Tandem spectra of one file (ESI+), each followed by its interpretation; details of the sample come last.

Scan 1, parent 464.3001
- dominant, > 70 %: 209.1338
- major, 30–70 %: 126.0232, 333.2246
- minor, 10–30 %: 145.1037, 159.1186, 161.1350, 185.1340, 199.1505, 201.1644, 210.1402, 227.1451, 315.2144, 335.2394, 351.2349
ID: Ion formula probably C26H42NO6+. Observed at 260 s.
Possible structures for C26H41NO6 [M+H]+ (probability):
- 7-oxo-glycodeoxycholate, CC(CCC(=O)NCC(=O)O)C1CCC2C3C(=O)CC4CC(O)CCC4(C)C3CC(O)C12C, p=0.20
- none of these, p=0.80
Fragment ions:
- m/z 159.1186 C12H15+
- m/z 161.1350 C12H17+
- m/z 185.1340 C14H17+
- m/z 199.1505 C15H19+
- m/z 201.1644 C15H21+
- m/z 209.1338 C16H17+
- m/z 227.1451 C16H19O+
- m/z 335.2394 C24H31O+
- m/z 351.2349 C24H31O2+

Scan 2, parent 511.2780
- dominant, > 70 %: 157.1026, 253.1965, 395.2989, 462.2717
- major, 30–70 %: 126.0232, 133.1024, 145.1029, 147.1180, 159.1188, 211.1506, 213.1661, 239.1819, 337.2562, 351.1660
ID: Ion formula probably C27H43O7S+. This scan alone may not settle the call. Observed at 266 s.
Fragment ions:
- m/z 133.1024 C10H13+
- m/z 145.1029 C11H13+
- m/z 147.1180 C11H15+
- m/z 157.1026 C12H13+
- m/z 159.1188 C12H15+
- m/z 351.1660 C19H27O4S+
- m/z 395.2989 C24H43O2S+

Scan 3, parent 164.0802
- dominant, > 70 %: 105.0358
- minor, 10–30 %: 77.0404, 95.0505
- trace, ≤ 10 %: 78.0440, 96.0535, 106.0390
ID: Ion formula probably C10H11O2+. What was isolated is the M+1 isotope of that ion. Observed at 266 s.

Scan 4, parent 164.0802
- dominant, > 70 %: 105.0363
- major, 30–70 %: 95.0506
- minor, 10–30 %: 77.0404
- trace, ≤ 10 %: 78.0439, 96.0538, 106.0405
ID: Ion formula probably C10H11O2+. What was isolated is the M+1 isotope of that ion. Observed at 267 s.

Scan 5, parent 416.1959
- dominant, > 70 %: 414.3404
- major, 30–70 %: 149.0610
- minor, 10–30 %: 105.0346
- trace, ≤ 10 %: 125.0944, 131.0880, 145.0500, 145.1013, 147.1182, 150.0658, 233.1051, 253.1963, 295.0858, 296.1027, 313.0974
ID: Ion formula probably C19H30NO9+. This scan alone may not settle the call. Much of the strong signal is not assigned to this ion. Observed at 271 s.

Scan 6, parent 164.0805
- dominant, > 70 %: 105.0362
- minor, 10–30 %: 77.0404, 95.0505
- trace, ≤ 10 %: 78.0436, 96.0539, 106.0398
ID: Ion formula probably C10H11O2+. What was isolated is the M+1 isotope of that ion. Observed at 272 s.

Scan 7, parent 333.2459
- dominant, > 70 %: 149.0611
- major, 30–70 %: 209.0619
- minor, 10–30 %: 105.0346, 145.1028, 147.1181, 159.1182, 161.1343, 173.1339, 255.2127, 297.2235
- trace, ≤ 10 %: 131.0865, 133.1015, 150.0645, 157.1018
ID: Ion formula probably C21H33O3+. Observed at 275 s.
Possible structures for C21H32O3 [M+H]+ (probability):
- 17alpha-hydroxypregnenolone, CC(=O)C1(O)CCC2C3CC=C4CC(O)CCC4(C)C3CCC21C, p=0.06
- Alfaxalone, CC(=O)C1CCC2C3CCC4CC(O)CCC4(C)C3C(=O)CC12C, p=0.04
- none of these, p=0.90
Fragment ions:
- m/z 105.0346 C7H5O+
- m/z 131.0865 C10H11+
- m/z 133.1015 C10H13+
- m/z 145.1028 C11H13+
- m/z 147.1181 C11H15+
- m/z 149.0611 C9H9O2+
- m/z 157.1018 C12H13+
- m/z 159.1182 C12H15+
- m/z 161.1343 C12H17+
- m/z 173.1339 C13H17+
- m/z 255.2127 C19H27+
- m/z 297.2235 C21H29O+

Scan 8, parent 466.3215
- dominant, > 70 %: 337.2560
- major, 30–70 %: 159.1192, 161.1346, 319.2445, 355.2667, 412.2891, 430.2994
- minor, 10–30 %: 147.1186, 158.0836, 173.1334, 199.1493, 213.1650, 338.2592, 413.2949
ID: [M+H]+ of C26H43NO6; best candidate, uncertain: glycohyocholic acid, CC(CCC(=O)NCC(=O)O)C1CCC2C3C(O)C(O)C4CC(O)CCC4(C)C3CCC12C. This scan alone may not settle the call. Observed at 278 s.
Possible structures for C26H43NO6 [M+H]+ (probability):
- glycohyocholic acid, CC(CCC(=O)NCC(=O)O)C1CCC2C3C(O)C(O)C4CC(O)CCC4(C)C3CCC12C, p=0.50
- CC(CCC(=O)NCC(=O)O)C1CCC2C3(O)CCC4CC(O)CCC4(C)C3CC(O)C12C, p=0.06
- CC(CCC(=O)NCC(=O)O)C1CCC2C3CC(O)C4(O)CC(O)CCC4(C)C3CCC12C, p=0.05
- none of these, p=0.39
Fragment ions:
- m/z 147.1186 C11H15+
- m/z 158.0836 C7H12NO3+
- m/z 159.1192 C12H15+
- m/z 161.1346 C12H17+
- m/z 173.1334 C13H17+
- m/z 199.1493 C15H19+
- m/z 213.1650 C16H21+
- m/z 319.2445 C24H31+
- m/z 355.2667 C24H35O2+
- m/z 412.2891 C26H38NO3+
- m/z 430.2994 C26H40NO4+

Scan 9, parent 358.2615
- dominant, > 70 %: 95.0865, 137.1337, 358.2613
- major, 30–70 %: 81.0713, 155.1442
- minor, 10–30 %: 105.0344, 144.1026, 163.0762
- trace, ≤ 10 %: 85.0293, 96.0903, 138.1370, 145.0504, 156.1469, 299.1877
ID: C19H36NO5+; most likely C19H35NO5 as [M+H]+. No structure assigned. Observed at 280 s.
Fragment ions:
- m/z 81.0713 C6H9+
- m/z 85.0293 C4H5O2+
- m/z 95.0865 C7H11+
- m/z 105.0344 C7H5O+
- m/z 137.1337 C10H17+
- m/z 144.1026 C7H14NO2+
- m/z 145.0504 C6H9O4+
- m/z 155.1442 C10H19O+
- m/z 163.0762 C10H11O2+
- m/z 299.1877 C16H27O5+
- m/z 358.2613 C19H36NO5+ (precursor)

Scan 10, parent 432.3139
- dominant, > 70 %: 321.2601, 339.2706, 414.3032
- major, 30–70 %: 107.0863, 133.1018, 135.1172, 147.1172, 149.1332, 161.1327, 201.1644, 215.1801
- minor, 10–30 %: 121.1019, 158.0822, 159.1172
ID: [M+H-H2O]+ of C26H43NO5; best candidate, uncertain: glycodeoxycholic acid, CC(CCC(=O)NCC(=O)O)C1CCC2C3CCC4CC(O)CCC4(C)C3CC(O)C12C. This scan alone may not settle the call. Observed at 284 s.
Possible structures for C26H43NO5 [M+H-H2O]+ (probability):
- glycodeoxycholic acid, CC(CCC(=O)NCC(=O)O)C1CCC2C3CCC4CC(O)CCC4(C)C3CC(O)C12C, p=0.53
- Glycoursodeoxycholic acid, CC(CCC(=O)NCC(=O)O)C1CCC2C3C(O)CC4CC(O)CCC4(C)C3CCC12C, p=0.06
- none of these, p=0.41
Fragment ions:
- m/z 107.0863 C8H11+
- m/z 121.1019 C9H13+
- m/z 133.1018 C10H13+
- m/z 135.1172 C10H15+
- m/z 147.1172 C11H15+
- m/z 149.1332 C11H17+
- m/z 158.0822 C7H12NO3+
- m/z 159.1172 C12H15+
- m/z 161.1327 C12H17+
- m/z 201.1644 C15H21+
- m/z 215.1801 C16H23+
- m/z 321.2601 C24H33+
- m/z 339.2706 C24H35O+
- m/z 414.3032 C26H40NO3+

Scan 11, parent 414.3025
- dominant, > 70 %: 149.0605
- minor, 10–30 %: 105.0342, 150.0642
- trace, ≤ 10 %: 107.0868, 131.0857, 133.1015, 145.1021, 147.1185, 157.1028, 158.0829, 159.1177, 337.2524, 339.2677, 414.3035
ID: [M+H-2H2O]+ of C26H43NO5; a weak lead is Glycoursodeoxycholic acid, CC(CCC(=O)NCC(=O)O)C1CCC2C3C(O)CC4CC(O)CCC4(C)C3CCC12C or something close to it. This scan alone may not settle the call. Observed at 285 s.
Fragment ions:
- m/z 105.0342 C7H5O+
- m/z 107.0868 C8H11+
- m/z 131.0857 C10H11+
- m/z 133.1015 C10H13+
- m/z 145.1021 C11H13+
- m/z 147.1185 C11H15+
- m/z 149.0605 C9H9O2+
- m/z 157.1028 C12H13+
- m/z 158.0829 C7H12NO3+
- m/z 159.1177 C12H15+
- m/z 337.2524 C24H33O+
- m/z 339.2677 C24H35O+
- m/z 414.3035 C26H40NO3+ (precursor)

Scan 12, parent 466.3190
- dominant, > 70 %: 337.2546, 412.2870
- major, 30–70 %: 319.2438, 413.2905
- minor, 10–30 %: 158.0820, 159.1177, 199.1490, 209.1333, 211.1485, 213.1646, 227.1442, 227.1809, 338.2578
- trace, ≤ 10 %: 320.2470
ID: Likely glycocholic acid, CC(CCC(=O)NCC(=O)O)C1CCC2C3C(O)CC4CC(O)CCC4(C)C3CC(O)C12C (C26H43NO6, [M+H]+). Observed at 287 s.
Possible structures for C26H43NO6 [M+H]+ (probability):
- glycocholic acid, CC(CCC(=O)NCC(=O)O)C1CCC2C3C(O)CC4CC(O)CCC4(C)C3CC(O)C12C, p=0.88
- none of these, p=0.12
Fragment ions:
- m/z 158.0820 C7H12NO3+ (piece *C(C)CCC(=O)NCC(=O)O)
- m/z 159.1177 C12H15+
- m/z 199.1490 C15H19+
- m/z 209.1333 C16H17+
- m/z 211.1485 C16H19+
- m/z 213.1646 C16H21+
- m/z 227.1442 C16H19O+
- m/z 227.1809 C17H23+
- m/z 319.2438 C24H31+
- m/z 337.2546 C24H33O+
- m/z 412.2870 C26H38NO3+

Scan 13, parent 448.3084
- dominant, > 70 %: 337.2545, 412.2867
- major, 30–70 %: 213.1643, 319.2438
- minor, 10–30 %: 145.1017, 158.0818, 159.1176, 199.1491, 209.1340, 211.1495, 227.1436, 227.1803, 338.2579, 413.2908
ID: [M+H-H2O]+ of C26H43NO6; best candidate, uncertain: glycocholic acid, CC(CCC(=O)NCC(=O)O)C1CCC2C3C(O)CC4CC(O)CCC4(C)C3CC(O)C12C. Class: Steroids and steroid derivatives. Observed at 287 s.
Possible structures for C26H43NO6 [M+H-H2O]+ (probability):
- glycocholic acid, CC(CCC(=O)NCC(=O)O)C1CCC2C3C(O)CC4CC(O)CCC4(C)C3CC(O)C12C, p=0.56
- CC(CCC(=O)NCC(=O)O)C1CCC2C3(O)CCC4CC(O)CCC4(C)C3CC(O)C12C, p=0.03
- none of these, p=0.41
Fragment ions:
- m/z 145.1017 C11H13+
- m/z 158.0818 C7H12NO3+
- m/z 159.1176 C12H15+
- m/z 199.1491 C15H19+
- m/z 209.1340 C16H17+
- m/z 211.1495 C16H19+
- m/z 213.1643 C16H21+
- m/z 227.1436 C16H19O+
- m/z 227.1803 C17H23+
- m/z 319.2438 C24H31+
- m/z 337.2545 C24H33O+
- m/z 412.2867 C26H38NO3+

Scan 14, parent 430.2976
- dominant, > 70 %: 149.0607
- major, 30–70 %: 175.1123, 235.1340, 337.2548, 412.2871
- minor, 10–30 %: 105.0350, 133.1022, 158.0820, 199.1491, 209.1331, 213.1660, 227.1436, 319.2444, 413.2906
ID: [M+H-2H2O]+ of C26H43NO6; probably glycocholic acid, CC(CCC(=O)NCC(=O)O)C1CCC2C3C(O)CC4CC(O)CCC4(C)C3CC(O)C12C or a near isomer. Observed at 287 s.
Possible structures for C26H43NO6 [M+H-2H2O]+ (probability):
- glycocholic acid, CC(CCC(=O)NCC(=O)O)C1CCC2C3C(O)CC4CC(O)CCC4(C)C3CC(O)C12C, p=0.14
- none of these, p=0.86
Fragment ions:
- m/z 105.0350 C7H5O+
- m/z 133.1022 C10H13+
- m/z 149.0607 C9H9O2+
- m/z 158.0820 C7H12NO3+
- m/z 175.1123 C12H15O+
- m/z 199.1491 C15H19+
- m/z 209.1331 C16H17+
- m/z 213.1660 C16H21+
- m/z 227.1436 C16H19O+
- m/z 235.1340 C14H19O3+
- m/z 319.2444 C24H31+
- m/z 337.2548 C24H33O+
- m/z 412.2871 C26H38NO3+

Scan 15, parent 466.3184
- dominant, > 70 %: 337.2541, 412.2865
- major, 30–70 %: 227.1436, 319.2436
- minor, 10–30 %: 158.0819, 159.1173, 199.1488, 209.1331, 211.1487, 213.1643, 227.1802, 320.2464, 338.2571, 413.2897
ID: [M+H]+ of C26H43NO6; best candidate, uncertain: glycocholic acid, CC(CCC(=O)NCC(=O)O)C1CCC2C3C(O)CC4CC(O)CCC4(C)C3CC(O)C12C. Class: Steroids and steroid derivatives. Observed at 288 s.
Possible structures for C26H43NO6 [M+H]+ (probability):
- glycocholic acid, CC(CCC(=O)NCC(=O)O)C1CCC2C3C(O)CC4CC(O)CCC4(C)C3CC(O)C12C, p=0.69
- CC(CCC(=O)NCC(=O)O)C1CCC2C3(O)CCC4CC(O)CCC4(C)C3CC(O)C12C, p=0.06
- none of these, p=0.25
Fragment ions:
- m/z 158.0819 C7H12NO3+
- m/z 159.1173 C12H15+
- m/z 199.1488 C15H19+
- m/z 209.1331 C16H17+
- m/z 211.1487 C16H19+
- m/z 213.1643 C16H21+
- m/z 227.1436 C16H19O+
- m/z 227.1802 C17H23+
- m/z 319.2436 C24H31+
- m/z 337.2541 C24H33O+
- m/z 412.2865 C26H38NO3+

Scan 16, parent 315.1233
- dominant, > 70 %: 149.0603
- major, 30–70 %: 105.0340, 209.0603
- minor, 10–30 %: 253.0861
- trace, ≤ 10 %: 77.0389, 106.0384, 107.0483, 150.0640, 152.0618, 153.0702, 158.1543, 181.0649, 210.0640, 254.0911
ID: [M+H]+ of C18H18O5; best candidate, uncertain: Diethylene glycol dibenzoate, O=C(OCCOCCOC(=O)c1ccccc1)c1ccccc1. Observed at 293 s.
Possible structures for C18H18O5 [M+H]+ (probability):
- Diethylene glycol dibenzoate, O=C(OCCOCCOC(=O)c1ccccc1)c1ccccc1, p=0.52
- O=C(OCCOCCO)c1ccc(C(=O)c2ccccc2)cc1 (in silico), p=0.08
- none of these, p=0.40
Fragment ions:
- m/z 105.0340 C7H5O+
- m/z 149.0603 C9H9O2+
- m/z 153.0702 C12H9+
- m/z 181.0649 C13H9O+
- m/z 209.0603 C14H9O2+
- m/z 253.0861 C16H13O3+

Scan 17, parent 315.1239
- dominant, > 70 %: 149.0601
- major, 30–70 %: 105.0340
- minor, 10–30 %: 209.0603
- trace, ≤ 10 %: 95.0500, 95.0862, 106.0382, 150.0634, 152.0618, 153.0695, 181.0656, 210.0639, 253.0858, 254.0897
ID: [M+H]+ of C18H18O5; best candidate, uncertain: Diethylene glycol dibenzoate, O=C(OCCOCCOC(=O)c1ccccc1)c1ccccc1. Observed at 294 s.
Possible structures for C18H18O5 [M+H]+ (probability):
- Diethylene glycol dibenzoate, O=C(OCCOCCOC(=O)c1ccccc1)c1ccccc1, p=0.52
- O=C(OCCOCCO)c1ccc(C(=O)c2ccccc2)cc1 (in silico), p=0.08
- none of these, p=0.40
Fragment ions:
- m/z 105.0340 C7H5O+
- m/z 149.0601 C9H9O2+
- m/z 153.0695 C12H9+
- m/z 209.0603 C14H9O2+
- m/z 253.0858 C16H13O3+

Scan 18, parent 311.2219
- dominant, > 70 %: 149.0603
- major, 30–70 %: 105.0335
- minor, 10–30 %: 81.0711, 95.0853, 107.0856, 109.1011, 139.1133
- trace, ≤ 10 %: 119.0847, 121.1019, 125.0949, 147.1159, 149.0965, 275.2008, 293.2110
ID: Ion formula probably C18H31O4+. Observed at 296 s.
Fragment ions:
- m/z 81.0711 C6H9+
- m/z 95.0853 C7H11+
- m/z 105.0335 C7H5O+
- m/z 107.0856 C8H11+
- m/z 109.1011 C8H13+
- m/z 119.0847 C9H11+
- m/z 121.1019 C9H13+
- m/z 125.0949 C8H13O+
- m/z 139.1133 C9H15O+
- m/z 147.1159 C11H15+
- m/z 149.0603 C9H9O2+
- m/z 149.0965 C10H13O+
- m/z 275.2008 C18H27O2+
- m/z 293.2110 C18H29O3+

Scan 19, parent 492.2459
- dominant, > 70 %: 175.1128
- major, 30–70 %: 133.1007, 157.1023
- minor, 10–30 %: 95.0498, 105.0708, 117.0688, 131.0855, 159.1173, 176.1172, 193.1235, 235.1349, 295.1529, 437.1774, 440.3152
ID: Ion formula probably C22H38NO11+. Observed at 297 s.
Fragment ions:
- m/z 95.0498 C6H7O+
- m/z 105.0708 C8H9+
- m/z 117.0688 C9H9+
- m/z 131.0855 C10H11+
- m/z 133.1007 C10H13+
- m/z 157.1023 C12H13+
- m/z 159.1173 C12H15+
- m/z 175.1128 C12H15O+
- m/z 193.1235 C12H17O2+
- m/z 235.1349 C14H19O3+
- m/z 295.1529 C16H23O5+

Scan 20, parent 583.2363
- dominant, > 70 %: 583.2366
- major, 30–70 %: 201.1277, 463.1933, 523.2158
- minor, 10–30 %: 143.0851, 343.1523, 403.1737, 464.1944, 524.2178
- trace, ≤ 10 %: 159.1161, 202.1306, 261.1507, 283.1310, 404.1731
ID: C26H40NaO13+; most likely C26H40O13 as [M+Na]+. No structure assigned. Observed at 303 s.
Fragment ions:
- m/z 261.1507 C16H21O3+
- m/z 343.1523 C18H24NaO5+
- m/z 403.1737 C20H28NaO7+
- m/z 523.2158 C24H36NaO11+
- m/z 583.2366 C26H40NaO13+ (precursor)

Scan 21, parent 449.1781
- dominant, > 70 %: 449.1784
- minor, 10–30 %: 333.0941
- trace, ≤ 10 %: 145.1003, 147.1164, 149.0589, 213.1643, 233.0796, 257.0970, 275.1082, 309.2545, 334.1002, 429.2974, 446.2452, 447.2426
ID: Ion formula probably C21H30NaO9+. This scan alone may not settle the call. Observed at 303 s.
Fragment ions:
- m/z 333.0941 C15H18NaO7+
- m/z 449.1784 C21H30NaO9+ (precursor)

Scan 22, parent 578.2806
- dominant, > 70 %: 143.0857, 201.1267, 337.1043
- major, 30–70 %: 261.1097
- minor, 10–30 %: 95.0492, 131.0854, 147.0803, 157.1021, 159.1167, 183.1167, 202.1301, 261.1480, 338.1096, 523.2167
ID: Ion formula probably C26H44NO13+. This scan alone may not settle the call. Observed at 303 s.
Fragment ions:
- m/z 95.0492 C6H7O+
- m/z 131.0854 C10H11+
- m/z 143.0857 C11H11+
- m/z 147.0803 C10H11O+
- m/z 157.1021 C12H13+
- m/z 159.1167 C12H15+
- m/z 183.1167 C14H15+
- m/z 201.1267 C14H17O+
- m/z 261.1480 C16H21O3+

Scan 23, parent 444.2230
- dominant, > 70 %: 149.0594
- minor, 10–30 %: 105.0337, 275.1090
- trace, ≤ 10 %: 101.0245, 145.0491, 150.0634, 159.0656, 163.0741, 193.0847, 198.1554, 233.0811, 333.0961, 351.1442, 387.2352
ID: C21H34NO9+; most likely C21H30O9 as [M+NH4]+. No structure assigned. This scan alone may not settle the call. Observed at 304 s.
Fragment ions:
- m/z 105.0337 C7H5O+
- m/z 145.0491 C6H9O4+
- m/z 149.0594 C9H9O2+
- m/z 159.0656 C7H11O4+
- m/z 163.0741 C10H11O2+
- m/z 193.0847 C11H13O3+
- m/z 233.0811 C13H13O4+

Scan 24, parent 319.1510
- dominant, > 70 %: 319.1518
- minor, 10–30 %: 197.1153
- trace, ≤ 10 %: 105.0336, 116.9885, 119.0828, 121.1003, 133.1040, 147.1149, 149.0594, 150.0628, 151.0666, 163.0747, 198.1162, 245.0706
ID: C16H24NaO5+; most likely C16H24O5 as [M+Na]+. No structure assigned. This scan alone may not settle the call. Observed at 306 s.
Possible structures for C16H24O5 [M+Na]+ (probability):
- 2-[2-(2-propoxyethoxy)ethoxy]ethyl benzoate, CCCOCCOCCOCCOC(=O)c1ccccc1 (in silico), p=0.11
- 2-[2-(2-hydroxypropoxy)propoxy]propyl benzoate, CC(O)COC(C)COC(C)COC(=O)c1ccccc1, p=0.06
- CC(CO)OCC(C)OCC(C)OC(=O)c1ccccc1, p=0.05
- 2-[2-(2-propan-2-yloxyethoxy)ethoxy]ethyl benzoate, CC(C)OCCOCCOCCOC(=O)c1ccccc1, p=0.04
- none of these, p=0.74
Fragment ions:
- m/z 105.0336 C7H5O+
- m/z 197.1153 C9H18NaO3+
- m/z 319.1518 C16H24NaO5+ (precursor)

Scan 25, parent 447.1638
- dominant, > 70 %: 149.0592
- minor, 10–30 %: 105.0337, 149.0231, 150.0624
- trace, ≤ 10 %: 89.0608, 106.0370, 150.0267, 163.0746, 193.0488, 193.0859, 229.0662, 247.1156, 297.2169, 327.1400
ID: Ion formula probably C23H27O9+. Another ion of the same compound would help confirm this. Observed at 309 s.
Fragment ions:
- m/z 105.0337 C7H5O+
- m/z 149.0231 C8H5O3+
- m/z 149.0592 C9H9O2+
- m/z 163.0746 C10H11O2+
- m/z 193.0859 C11H13O3+

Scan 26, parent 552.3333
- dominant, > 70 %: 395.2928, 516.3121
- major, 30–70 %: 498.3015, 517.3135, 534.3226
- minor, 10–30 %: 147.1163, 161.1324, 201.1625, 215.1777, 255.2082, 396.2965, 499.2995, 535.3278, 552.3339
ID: Ion formula probably C30H50NO6S+. This scan alone may not settle the call. Observed at 313 s.
Fragment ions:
- m/z 147.1163 C11H15+
- m/z 161.1324 C12H17+
- m/z 201.1625 C15H21+
- m/z 215.1777 C16H23+
- m/z 395.2928 C27H39O2+
- m/z 498.3015 C30H44NO3S+
- m/z 516.3121 C30H46NO4S+
- m/z 534.3226 C30H48NO5S+
- m/z 552.3339 C30H50NO6S+ (precursor)

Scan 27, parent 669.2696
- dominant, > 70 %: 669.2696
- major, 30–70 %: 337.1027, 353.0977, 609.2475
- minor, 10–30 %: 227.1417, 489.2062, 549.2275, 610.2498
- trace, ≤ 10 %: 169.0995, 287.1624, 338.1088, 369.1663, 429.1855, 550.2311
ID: Ion formula probably C30H46NaO15+. This scan alone may not settle the call. Observed at 316 s.
Fragment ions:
- m/z 369.1663 C20H26NaO5+
- m/z 429.1855 C22H30NaO7+
- m/z 489.2062 C24H34NaO9+
- m/z 549.2275 C26H38NaO11+
- m/z 609.2475 C28H42NaO13+
- m/z 669.2696 C30H46NaO15+ (precursor)

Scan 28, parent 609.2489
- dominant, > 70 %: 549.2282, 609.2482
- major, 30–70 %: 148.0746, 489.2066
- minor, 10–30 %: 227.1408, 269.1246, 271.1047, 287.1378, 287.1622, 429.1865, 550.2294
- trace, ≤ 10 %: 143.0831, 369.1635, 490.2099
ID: C28H42NaO13+; most likely C28H42O13 as [M+Na]+. No structure assigned. This scan alone may not settle the call. Observed at 318 s.
Fragment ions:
- m/z 227.1408 C14H20NaO+
- m/z 269.1246 C10H21O8+
- m/z 271.1047 C9H19O9+
- m/z 287.1378 C10H23O9+
- m/z 429.1865 C22H30NaO7+
- m/z 489.2066 C24H34NaO9+
- m/z 549.2282 C26H38NaO11+
- m/z 609.2482 C28H42NaO13+ (precursor)

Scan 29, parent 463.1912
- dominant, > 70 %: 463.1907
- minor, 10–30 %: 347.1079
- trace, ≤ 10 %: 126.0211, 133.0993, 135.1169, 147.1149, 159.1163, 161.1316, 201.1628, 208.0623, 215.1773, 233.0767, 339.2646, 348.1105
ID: Ion formula probably C22H32NaO9+. This scan alone may not settle the call. Observed at 321 s.
Fragment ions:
- m/z 135.1169 C10H15+
- m/z 233.0767 C11H14NaO4+
- m/z 347.1079 C16H20NaO7+
- m/z 463.1907 C22H32NaO9+ (precursor)

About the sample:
Organism or sample type: Homo sapiens
Mass spectrometer: maXis
Preparation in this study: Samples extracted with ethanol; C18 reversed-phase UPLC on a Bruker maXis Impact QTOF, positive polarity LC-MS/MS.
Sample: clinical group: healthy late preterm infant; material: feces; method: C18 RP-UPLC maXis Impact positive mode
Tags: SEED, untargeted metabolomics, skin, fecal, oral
